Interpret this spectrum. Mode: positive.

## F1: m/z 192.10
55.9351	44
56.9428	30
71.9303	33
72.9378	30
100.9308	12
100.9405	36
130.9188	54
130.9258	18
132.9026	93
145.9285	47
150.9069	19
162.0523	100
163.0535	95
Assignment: Reads as inorganic or metal-containing ion. This scan alone may not settle the call. tR 167 s.

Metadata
MS platform: ABI Sciex 5600 TripleTOF
Run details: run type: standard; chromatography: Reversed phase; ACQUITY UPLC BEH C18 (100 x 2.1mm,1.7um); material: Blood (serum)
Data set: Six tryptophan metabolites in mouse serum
